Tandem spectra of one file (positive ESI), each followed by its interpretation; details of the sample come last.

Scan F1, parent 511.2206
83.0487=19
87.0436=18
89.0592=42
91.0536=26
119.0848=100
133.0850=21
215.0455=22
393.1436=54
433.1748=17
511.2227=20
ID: Precursor loses C6H6 to 433.1748. Tentative formulas, best first: C29H36O6P+ (score 0.79, explains 100%). Top candidate: [M+H]+ of C29H35O6P. If C29H36O6P+: peaks explained: 433.1748 C23H30O6P+, 393.1436 C20H26O6P+, 215.0455 C9H12O4P+, 119.0848 C9H11+, 91.0536 C7H7+, 87.0436 C4H7O2+, 83.0487 C5H7O+. Observed at 10.1 min.

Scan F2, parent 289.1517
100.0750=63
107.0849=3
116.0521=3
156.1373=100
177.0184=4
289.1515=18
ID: Ion formula probably C12H27NaO4P+. The call may need more than this one scan. Some main peaks are unassigned, so the spectrum may be mixed. Observed at 10.1 min.

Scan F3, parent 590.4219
85.1007=6 "C6H13+"
87.0435=9 "C4H7O2+"
89.0591=100
131.0694=5 "C6H11O3+"
133.0850=87
147.0794=6 "C10H11O+"
177.1109=23
209.1158=9 "C12H17O3+"
253.1418=4
335.2556=3
ID: [M+NH4]+ of C31H56O9; a weak lead is CCCCCCCCCc1ccc(OCCOCCOCCOCCOCCOCCOCCOCCO)cc1 or something close to it. Likely class: Phenol ethers. Observed at 10.1 min.
Structure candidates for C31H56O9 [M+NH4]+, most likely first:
CCCCCCCCCc1ccc(OCCOCCOCCOCCOCCOCCOCCOCCO)cc1: 0.30
CCCCCCC(C)(C)c1ccc(OCCOCCOCCOCCOCCOCCOCCOCCO)cc1: 0.20
not listed: 0.50

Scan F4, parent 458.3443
85.1007=7 "C6H13+"
87.0435=3
89.0591=100
133.0850=89
147.0794=5 "C10H11O+"
177.1109=19
209.1158=9 "C12H17O3+"
253.1417=7
335.2558=4
379.2816=3
ID: [M+NH4]+ of C25H44O6; a weak lead is CCCCCCCCCc1ccc(OCCOCCOCCOCCOCCO)cc1 or something close to it. Likely class: Benzene and substituted derivatives. Observed at 10.1 min.
Structure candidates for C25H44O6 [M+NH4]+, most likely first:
CCCCCCCCCc1ccc(OCCOCCOCCOCCOCCO)cc1: 0.34
CCCCCCC(C)(C)c1ccc(OCCOCCOCCOCCOCCO)cc1: 0.27
not listed: 0.39

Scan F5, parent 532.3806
87.0436=18 "C4H7O2+"
89.0592=100
121.0639=46 "C8H9O+"
133.0850=75
165.0899=31 "C10H13O2+"
177.1111=20
233.1885=31 "C16H25O+"
277.2144=39 "C18H29O2+"
403.2301=29 "C20H35O8+"
515.3546=32 "C28H51O8+ (loss of NH3)"
ID: [M+NH4]+ of C28H50O8, probably CC(C)(C)CC(C)(C)c1ccc(OCCOCCOCCOCCOCCOCCOCCO)cc1. Observed at 10.2 min.
Structure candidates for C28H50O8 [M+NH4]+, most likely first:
CC(C)(C)CC(C)(C)c1ccc(OCCOCCOCCOCCOCCOCCOCCO)cc1: 0.78
not listed: 0.22

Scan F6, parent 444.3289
89.0591=75
121.0638=74 "C8H9O+"
133.0849=57
147.0793=11 "C10H11O+"
165.0898=51 "C10H13O2+"
209.1156=21 "C12H17O3+"
233.1882=18 "C16H25O+"
277.2141=19
315.1779=100 "C16H27O6+"
427.3022=28 "C24H43O6+ (loss of NH3)"
ID: [M+NH4]+ of C24H42O6, probably CC(C)(C)CC(C)(C)c1ccc(OCCOCCOCCOCCOCCO)cc1. Likely class: Benzene and substituted derivatives. Observed at 10.3 min.
Structure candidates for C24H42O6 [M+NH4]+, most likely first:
CC(C)(C)CC(C)(C)c1ccc(OCCOCCOCCOCCOCCO)cc1: 0.76
not listed: 0.24

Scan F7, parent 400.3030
89.0591=41
98.9834=15
101.0954=21 "C6H13O+"
121.0639=57 "C8H9O+"
133.0849=21
165.0898=39 "C10H13O2+"
199.0715=52
200.0749=27
271.1521=100 "C14H23O5+"
300.1631=19
ID: [M+NH4]+ of C22H38O5; a weak lead is Triton X-45(n=4), CC(C)(C)CC(C)(C)c1ccc(OCCOCCOCCOCCO)cc1 or something close to it. Observed at 10.3 min.
Structure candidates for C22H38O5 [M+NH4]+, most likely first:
Triton X-45(n=4), CC(C)(C)CC(C)(C)c1ccc(OCCOCCOCCOCCO)cc1: 0.35
not listed: 0.65

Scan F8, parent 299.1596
81.0695=8 "C6H9+"
83.0851=40 "C6H11+"
95.0849=8 "C7H11+"
98.9835=20 "H4O4P+"
101.0954=53 "C6H13O+"
109.1005=7 "C8H13+"
124.9989=6 "C2H6O4P+"
143.0094=19 "C2H8O5P+"
199.0716=100 "C6H16O5P+"
299.1598=36 "C12H28O6P+ precursor"
ID: [M+H]+ of C12H27O6P; probably Bis(2-butoxyethyl) hydrogen phosphate, CCCCOCCOP(=O)(O)OCCOCCCC or a near isomer. Likely class: Organic phosphoric acids and derivatives. Observed at 10.3 min.
Structure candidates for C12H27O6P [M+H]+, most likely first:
Bis(2-butoxyethyl) hydrogen phosphate, CCCCOCCOP(=O)(O)OCCOCCCC: 0.27
not listed: 0.73

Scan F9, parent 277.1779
95.0849=3
179.1054=12 "C11H15O2+ (loss of C6H10O)"
235.1677=100 "C15H23O2+ (loss of C2H2O)"
277.1782=91 "C17H25O3+ precursor"
ID: Likely formula C17H24O3 ([M+H]+, ion C17H25O3+). Observed at 10.4 min.
Structure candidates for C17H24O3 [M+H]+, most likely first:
(3,6-ditert-butyl-2-formylphenyl) acetate, CC(=O)Oc1c(C(C)(C)C)ccc(C(C)(C)C)c1C=O: 0.09
(2,6-ditert-butyl-4-formylphenyl) acetate, CC(=O)Oc1c(C(C)(C)C)cc(C=O)cc1C(C)(C)C: 0.04
CC(=O)OC=C1C=C(C(C)(C)C)C(=O)C(C(C)(C)C)=C1: 0.03
not listed: 0.84

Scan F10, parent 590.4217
85.1007=24 "C6H13+"
87.0435=15 "C4H7O2+"
89.0591=100
121.0639=26 "C8H9O+"
133.0849=71
165.0898=17 "C10H13O2+"
177.1110=20
247.2039=26 "C17H27O+"
291.2297=38 "C19H31O2+"
573.3959=14 "C31H57O9+ (loss of NH3)"
ID: [M+NH4]+ of C31H56O9; a weak lead is CCCCCCCCCc1ccc(OCCOCCOCCOCCOCCOCCOCCOCCO)cc1 or something close to it. Observed at 10.5 min.
Structure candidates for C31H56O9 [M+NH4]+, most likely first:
CCCCCCCCCc1ccc(OCCOCCOCCOCCOCCOCCOCCOCCO)cc1: 0.30
CCCCCCC(C)(C)c1ccc(OCCOCCOCCOCCOCCOCCOCCOCCO)cc1: 0.20
not listed: 0.50

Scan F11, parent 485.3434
85.1006=28 "C6H13+"
89.0591=100
121.0639=59 "C8H9O+"
133.0849=56
165.0898=35 "C10H13O2+"
177.1111=11
209.1157=12 "C12H17O3+"
247.2039=24 "C17H27O+"
291.2297=26 "C19H31O2+"
359.2039=12 "C18H31O7+"
ID: [M+H]+ of C27H48O7; a weak lead is CCCCCCCCCc1ccc(OCCOCCOCCOCCOCCOCCO)cc1 or something close to it. Observed at 10.5 min.
Structure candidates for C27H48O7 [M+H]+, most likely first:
CCCCCCCCCc1ccc(OCCOCCOCCOCCOCCOCCO)cc1: 0.12
CCCCCCC(C)(C)c1ccc(OCCOCCOCCOCCOCCOCCO)cc1: 0.12
not listed: 0.76

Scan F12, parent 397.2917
85.1007=25 "C6H13+"
89.0591=63
93.0692=13 "C7H9+"
121.0639=100 "C8H9O+"
133.0849=30
147.0794=8 "C10H11O+"
165.0899=51 "C10H13O2+"
209.1157=13 "C12H17O3+"
247.2039=7 "C17H27O+"
271.1521=49 "C14H23O5+"
ID: [M+H]+ of C23H40O5; a weak lead is nonoxynol 4, CCCCCCCCCc1ccc(OCCOCCOCCOCCO)cc1 or something close to it. Observed at 10.5 min.
Structure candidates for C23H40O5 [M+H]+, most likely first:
CCCCCCC(C)(C)c1ccc(OCCOCCOCCOCCO)cc1: 0.25
nonoxynol 4, CCCCCCCCCc1ccc(OCCOCCOCCOCCO)cc1: 0.19
not listed: 0.56

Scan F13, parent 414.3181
85.1007=26 "C6H13+"
89.0591=50
93.0692=8 "C7H9+"
121.0639=72 "C8H9O+"
133.0849=27
147.0794=6 "C10H11O+"
165.0898=46 "C10H13O2+"
177.1109=7
209.1157=13 "C12H17O3+"
271.1521=100 "C14H23O5+"
ID: Likely formula C23H40O5 ([M+NH4]+, ion C23H44NO5+). Observed at 10.5 min.
Structure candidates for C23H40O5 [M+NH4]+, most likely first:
CCCCCCC(C)(C)c1ccc(OCCOCCOCCOCCO)cc1: 0.30
not listed: 0.70

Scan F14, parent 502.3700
85.1007=22 "C6H13+"
89.0591=100
121.0639=56 "C8H9O+"
133.0849=67
165.0898=38 "C10H13O2+"
177.1110=17
247.2039=21 "C17H27O+"
291.2297=34
359.2040=40 "C18H31O7+"
485.3438=23 "C27H49O7+ (loss of NH3)"
ID: [M+NH4]+ of C27H48O7; a weak lead is CCCCCCCCCc1ccc(OCCOCCOCCOCCOCCOCCO)cc1 or something close to it. Likely class: Benzene and substituted derivatives. Observed at 10.6 min.
Structure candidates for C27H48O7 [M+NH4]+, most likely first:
CCCCCCC(C)(C)c1ccc(OCCOCCOCCOCCOCCOCCO)cc1: 0.21
CCCCCCCCCc1ccc(OCCOCCOCCOCCOCCOCCO)cc1: 0.14
not listed: 0.65

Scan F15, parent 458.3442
85.1007=29 "C6H13+"
89.0591=93
121.0639=82 "C8H9O+"
133.0850=72
165.0899=54 "C10H13O2+"
209.1158=23 "C12H17O3+"
247.2039=18 "C17H27O+"
291.2298=26
315.1780=100 "C16H27O6+"
441.3179=25 "C25H45O6+ (loss of NH3)"
ID: [M+NH4]+ of C25H44O6; a weak lead is CCCCCCCCCc1ccc(OCCOCCOCCOCCOCCO)cc1 or something close to it. Observed at 10.6 min.
Structure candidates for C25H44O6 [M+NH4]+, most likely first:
CCCCCCC(C)(C)c1ccc(OCCOCCOCCOCCOCCO)cc1: 0.28
CCCCCCCCCc1ccc(OCCOCCOCCOCCOCCO)cc1: 0.14
not listed: 0.58

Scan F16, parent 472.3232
87.0435=73 "C4H7O2+"
89.0591=29
103.0383=100 "C4H7O3+"
121.0639=59 "C8H9O+"
135.0794=49 "C9H11O+"
149.0951=28 "C10H13O+"
165.0899=28 "C10H13O2+"
177.0898=26 "C11H13O2+"
197.1158=62 "C11H17O3+"
329.1572=36 "C16H25O7+"
ID: [M+NH4]+ of C25H42O7; a weak lead is CCCCCCCCCc1ccc(OCCOCCOCCOCCOCC(=O)O)cc1 or something close to it. Observed at 10.6 min.
Structure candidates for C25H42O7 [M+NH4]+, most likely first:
CCCCCCCCCc1ccc(OCCOCCOCCOCCOCC(=O)O)cc1: 0.21
CCC(C)CCC(CC)c1ccc(OCCOCCOCCOCCOCC(=O)O)cc1: 0.09
CCCCCCC(C)(C)c1ccc(OCCOCCOCCOCCOCC(=O)O)cc1 (in silico): 0.05
not listed: 0.65

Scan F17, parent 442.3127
85.1007=44 "C6H13+"
87.0435=100 "C4H7O2+"
103.0383=46 "C4H7O3+"
121.0639=36 "C8H9O+"
135.0795=35 "C9H11O+"
153.0900=26 "C9H13O2+"
165.0899=25 "C10H13O2+"
221.1159=59 "C13H17O3+"
239.1262=21 "C13H19O4+"
285.1314=41 "C14H21O6+"
ID: Likely formula C24H40O6 ([M+NH4]+, ion C24H44NO6+). Observed at 10.7 min.

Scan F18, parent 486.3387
85.1007=40 "C6H13+"
87.0435=69 "C4H7O2+"
89.0591=34
103.0383=100 "C4H7O3+"
121.0639=61 "C8H9O+"
135.0795=48 "C9H11O+"
165.0899=34 "C10H13O2+"
177.0898=23 "C11H13O2+"
197.1158=62 "C11H17O3+"
329.1573=38 "C16H25O7+"
ID: Likely formula C26H44O7 ([M+NH4]+, ion C26H48NO7+). Observed at 10.7 min.

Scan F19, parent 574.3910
85.1007=10 "C6H13+"
87.0435=7 "C4H7O2+"
89.0591=5 "C4H9O2+"
117.0537=100 "C5H9O3+"
121.0639=9 "C8H9O+"
161.0797=11 "C7H13O4+"
165.0898=7 "C10H13O2+"
247.2039=11 "C17H27O+"
291.2297=14 "C19H31O2+"
574.3924=13 "C30H56NO9+ precursor"
ID: [M+NH4]+ of C30H52O9; a weak lead is CCCCCCCCCc1ccc(OCCOCCOCCOCCOCCOCCOCC(=O)OC)cc1 or something close to it. Observed at 10.8 min.
Structure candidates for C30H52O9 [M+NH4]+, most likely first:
CCCCCCCCCc1ccc(OCCOCCOCCOCCOCCOCCOCC(=O)OC)cc1: 0.41
CCCCCCCCCc1ccc(OCCOCCOCCOCCOCCOCCOCCC(=O)O)cc1: 0.19
not listed: 0.40

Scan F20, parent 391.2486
88.9686=7 "C2HO2S+"
130.9788=11 "C4H3O3S+"
148.9893=100 "C4H5O4S+"
166.9997=81 "C4H7O5S+"
ID: Likely formula C20H38O5S ([M+H]+, ion C20H39O5S+). Observed at 10.9 min.
Structure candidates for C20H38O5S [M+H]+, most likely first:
CCCCC(CC)COC(=O)CS(=O)CC(=O)OCC(CC)CCCC (in silico): 0.13
bis(2-ethylhexyl) 2-hydroxysulfanylbutanedioate, CCCCC(CC)COC(=O)CC(SO)C(=O)OCC(CC)CCCC: 0.04
not listed: 0.83

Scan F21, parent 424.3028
81.0694=11 "C6H9+"
99.0434=18 "C5H7O2+"
109.1005=9 "C8H13+"
111.1159=9 "C8H15+"
117.0538=84 "C5H9O3+"
121.0637=10 "C8H9O+"
149.0224=100 "C8H5O3+"
167.0327=16 "C8H7O4+"
177.0898=12 "C11H13O2+"
255.1210=33 "C13H19O5+"
ID: Ion formula probably C24H42NO5+. Observed at 10.9 min.

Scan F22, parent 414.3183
85.1007=22 "C6H13+"
89.0591=51
93.0693=8 "C7H9+"
121.0639=73 "C8H9O+"
133.0850=27
165.0899=46 "C10H13O2+"
177.1110=7
209.1158=13 "C12H17O3+"
271.1523=100 "C14H23O5+"
397.2923=9 "C23H41O5+ (loss of NH3)"
ID: Likely formula C23H40O5 ([M+NH4]+, ion C23H44NO5+). Observed at 10.9 min.
Structure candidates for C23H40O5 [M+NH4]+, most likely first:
CCCCCCC(C)(C)c1ccc(OCCOCCOCCOCCO)cc1: 0.30
not listed: 0.70

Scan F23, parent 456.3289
85.1007=16 "C6H13+"
87.0435=42 "C4H7O2+"
116.0520=8
117.0538=100 "C5H9O3+"
121.0639=15 "C8H9O+"
165.0899=15 "C10H13O2+"
261.2196=5 "C18H29O+"
299.1469=17 "C15H23O6+"
305.2454=5 "C20H33O2+"
456.3248=5 "C25H46NO6+ precursor"
ID: Likely formula C25H42O6 ([M+NH4]+, ion C25H46NO6+). Observed at 11.0 min.

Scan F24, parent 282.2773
81.0695=25 "C6H9+"
83.0851=49 "C6H11+"
95.0849=33 "C7H11+"
97.1005=50 "C7H13+"
111.1161=24 "C8H15+"
135.1159=26 "C10H15+"
149.1315=23 "C11H17+"
247.2404=36 "C18H31+ (loss of H2O + NH3)"
265.2509=32 "C18H33O+ (loss of NH3)"
282.2773=100 "C18H36NO+ precursor"
ID: A weak lead: FA 18:1 amide, C18H35NO, [M+H]+. Observed at 11.0 min.

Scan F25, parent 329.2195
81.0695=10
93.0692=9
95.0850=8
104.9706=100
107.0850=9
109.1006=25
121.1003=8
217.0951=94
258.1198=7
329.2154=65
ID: By mass alone: 121.1003 C9H13+, 109.1006 C8H13+, 107.0850 C8H11+, 95.0850 C7H11+, 93.0692 C7H9+, 81.0695 C6H9+. Observed at 11.1 min.

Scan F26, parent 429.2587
85.1007=6 "C6H13+"
87.0435=19 "C4H7O2+"
103.0382=8 "C4H7O3+"
121.0640=7 "C8H9O+"
135.0795=6 "C9H11O+"
189.0146=7 "C8H6NaO4+"
222.1192=8
301.1391=8 "C16H22NaO4+"
317.1337=19 "C16H22NaO5+"
429.2571=100 "C24H38NaO5+ precursor"
ID: Likely formula C24H38O5 ([M+Na]+, ion C24H38NaO5+). A better scan would help confirm this. Observed at 11.1 min.

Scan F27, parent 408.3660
83.0851=16 "C6H11+"
85.1007=89 "C6H13+"
89.0592=100
117.0902=34 "C6H13O2+"
133.0851=44
195.1213=38 "C8H19O5+"
240.1446=13
390.2838=20
391.3394=47 "C22H47O5+ (loss of NH3)"
393.2595=14
ID: [M+NH4]+ of C22H46O5; a weak lead is 2-[2-[2-(2-tetradecoxyethoxy)ethoxy]ethoxy]ethanol, CCCCCCCCCCCCCCOCCOCCOCCOCCO or something close to it. Observed at 11.2 min.
Structure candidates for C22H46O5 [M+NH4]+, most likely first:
CCCCCCCCCCOCC(C)OCC(C)OCC(C)OCC(C)O: 0.25
2-[2-[2-(2-tetradecoxyethoxy)ethoxy]ethoxy]ethanol, CCCCCCCCCCCCCCOCCOCCOCCOCCO: 0.14
1-[2-[2-[2-(2-butoxyethoxy)ethoxy]ethoxy]ethoxy]decane, CCCCCCCCCCOCCOCCOCCOCCOCCCC: 0.10
not listed: 0.51

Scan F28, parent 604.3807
87.0435=36 "C4H7O2+"
103.0381=3
121.0639=17 "C8H9O+"
163.0742=13 "C10H11O2+"
177.1262=100 "C12H17O+"
207.1002=58 "C12H15O3+"
219.1366=7 "C14H19O2+"
263.1624=61 "C16H23O3+"
604.3871=9 "C34H54NO8+ precursor"
ID: [M+NH4]+ of C34H50O8, probably Cc1cc(CCC(=O)OCCOCCOCCOC(=O)CCc2cc(C)c(O)c(C(C)(C)C)c2)cc(C(C)(C)C)c1O. Observed at 11.2 min.
Structure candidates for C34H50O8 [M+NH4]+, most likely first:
Cc1cc(CCC(=O)OCCOCCOCCOC(=O)CCc2cc(C)c(O)c(C(C)(C)C)c2)cc(C(C)(C)C)c1O: 0.85
not listed: 0.15

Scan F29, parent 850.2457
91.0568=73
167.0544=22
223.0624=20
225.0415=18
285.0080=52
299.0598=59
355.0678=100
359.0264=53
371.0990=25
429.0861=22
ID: Likely siloxane background ion. Observed at 11.2 min.

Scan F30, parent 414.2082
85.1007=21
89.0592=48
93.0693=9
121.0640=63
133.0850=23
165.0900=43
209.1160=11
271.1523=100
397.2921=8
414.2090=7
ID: By mass alone: 165.0900 C10H13O2+, 133.0850 C6H13O3+, 121.0640 C8H9O+, 93.0693 C7H9+, 89.0592 C4H9O2+, 85.1007 C6H13+. Tentative formulas, best first: C20H32NO8+ (score 0.26, explains 91%). Observed at 11.3 min.

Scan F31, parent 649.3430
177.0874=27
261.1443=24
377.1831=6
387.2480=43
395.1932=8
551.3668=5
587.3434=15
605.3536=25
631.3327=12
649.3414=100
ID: Precursor loses H2O to 631.3327, CO2 to 605.3536, H3PO4 to 551.3668. Tentative formulas, best first: C33H55NaO9P+ (score 0.48, explains 98%). Observed at 11.4 min.

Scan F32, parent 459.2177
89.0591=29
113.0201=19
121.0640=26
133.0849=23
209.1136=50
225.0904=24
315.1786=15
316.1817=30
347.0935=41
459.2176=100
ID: By mass alone: 133.0849 C6H13O3+, 121.0640 C8H9O+, 89.0591 C4H9O2+. Observed at 11.4 min.

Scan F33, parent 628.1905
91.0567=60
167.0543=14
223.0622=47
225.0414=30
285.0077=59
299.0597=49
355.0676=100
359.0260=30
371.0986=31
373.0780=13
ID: Likely siloxane background ion. Observed at 11.4 min.

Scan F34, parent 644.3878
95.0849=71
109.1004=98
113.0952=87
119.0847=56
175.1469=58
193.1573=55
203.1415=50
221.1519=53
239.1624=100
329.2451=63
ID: By mass alone: 119.0847 C9H11+, 113.0952 C7H13O+, 109.1004 C8H13+, 95.0849 C7H11+. Tentative formulas, best first: C33H59NO9P+ (score 0.49, explains 96%). Observed at 11.4 min.

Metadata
Source given for the study: environmental samples
Acquired on: Q Exactive
Preparation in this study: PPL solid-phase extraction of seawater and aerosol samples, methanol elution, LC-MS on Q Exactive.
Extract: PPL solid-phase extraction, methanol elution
Time: bloom 3
Data set: IIN - MART2018 Sea Spray Aerosol
Keywords: Aerosol, DOM, Sea Spray Aerosol, Non-targted metabolomics
